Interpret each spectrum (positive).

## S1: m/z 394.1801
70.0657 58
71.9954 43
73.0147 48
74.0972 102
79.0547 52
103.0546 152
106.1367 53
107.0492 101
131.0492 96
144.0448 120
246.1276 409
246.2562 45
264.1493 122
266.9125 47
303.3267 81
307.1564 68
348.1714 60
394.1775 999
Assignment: By mass alone: 107.0492 C7H7O+, 103.0546 C8H7+, 70.0657 C4H8N+. Formula candidates: C19H28N3O4S+ (score 0.29, explains 66%). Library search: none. RT 3.9 min.

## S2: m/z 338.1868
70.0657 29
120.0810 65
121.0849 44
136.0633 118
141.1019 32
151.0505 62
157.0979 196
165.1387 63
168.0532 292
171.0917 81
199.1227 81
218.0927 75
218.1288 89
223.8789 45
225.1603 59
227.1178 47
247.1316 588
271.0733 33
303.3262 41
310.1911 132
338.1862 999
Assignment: Precursor loses CO to 310.1911. Main product ions: 310.1911 C19H24N3O+, 218.1288 C12H16N3O+, 157.0979 C7H13N2O2+. Tentative composition C20H24N3O2+. RT 3.9 min.

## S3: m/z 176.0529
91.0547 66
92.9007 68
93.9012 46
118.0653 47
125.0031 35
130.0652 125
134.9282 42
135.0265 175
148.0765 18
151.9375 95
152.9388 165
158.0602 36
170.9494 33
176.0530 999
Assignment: By mass alone: 130.0652 C9H8N+, 118.0653 C8H8N+, 91.0547 C7H7+. No formula scored well. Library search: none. RT 3.9 min.

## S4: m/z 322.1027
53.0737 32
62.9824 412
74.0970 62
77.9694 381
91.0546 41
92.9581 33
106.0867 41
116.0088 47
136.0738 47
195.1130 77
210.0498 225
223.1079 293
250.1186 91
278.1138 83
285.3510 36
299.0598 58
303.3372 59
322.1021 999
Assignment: Precursor loses CO2 to 278.1138. By mass alone: 106.0867 C4H12NO2+, 91.0546 C7H7+. No formula scored well. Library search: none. RT 4.0 min.

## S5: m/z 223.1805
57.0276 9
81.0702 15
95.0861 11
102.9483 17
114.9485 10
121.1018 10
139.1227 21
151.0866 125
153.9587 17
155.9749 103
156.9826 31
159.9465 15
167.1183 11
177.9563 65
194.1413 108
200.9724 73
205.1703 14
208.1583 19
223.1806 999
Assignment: Precursor loses H2O to 205.1703. Fragments: 151.0866 C8H11N2O+, 139.1227 C8H15N2+, 81.0702 C6H9+. Likely formula C13H22N2O ([M+H]+, ion C13H23N2O+). RT 4.0 min.

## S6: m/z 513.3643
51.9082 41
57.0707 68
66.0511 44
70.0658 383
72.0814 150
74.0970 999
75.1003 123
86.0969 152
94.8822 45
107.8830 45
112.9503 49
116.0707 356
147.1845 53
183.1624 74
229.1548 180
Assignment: By mass alone: 116.0707 C5H10NO2+, 86.0969 C5H12N+. No formula scored well. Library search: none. RT 4.0 min.

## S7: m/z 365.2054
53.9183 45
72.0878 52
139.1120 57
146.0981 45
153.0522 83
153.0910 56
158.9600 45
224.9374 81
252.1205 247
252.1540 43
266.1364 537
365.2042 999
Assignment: Likely formula C17H30N2O5 ([M+Na]+, ion C17H30N2NaO5+). Class: Carboxylic acids and derivatives. RT 4.0 min.
Ranked candidates for C17H30N2O5 [M+Na]+: CC(C)CC(=O)C(=O)NC(CC(C)C)C(=O)NC(C(=O)O)C(C)C (in silico): 0.06 | CCC(C)C(NC(=O)C(=O)CC(C)C)C(=O)NC(C(=O)O)C(C)C (in silico): 0.06 | CCC(C)C(=O)C(=O)NC(CC(C)C)C(=O)NC(C(=O)O)C(C)C (in silico): 0.03 | not listed: 0.85

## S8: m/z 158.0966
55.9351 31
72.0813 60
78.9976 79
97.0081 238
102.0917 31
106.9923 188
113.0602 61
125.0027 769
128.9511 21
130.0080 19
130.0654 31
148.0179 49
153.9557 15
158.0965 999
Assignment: Tentative composition C11H12N+. May be an in-source fragment. Much of the strong signal is not assigned to this ion. RT 4.0 min.

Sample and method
Organism: Bacillus subtilis
Study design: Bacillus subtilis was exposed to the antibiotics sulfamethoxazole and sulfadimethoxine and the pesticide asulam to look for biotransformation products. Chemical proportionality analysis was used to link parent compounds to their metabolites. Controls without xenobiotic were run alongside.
Treatment: untreated control
Project: ChemProp2-Xenobiotic Metabolism
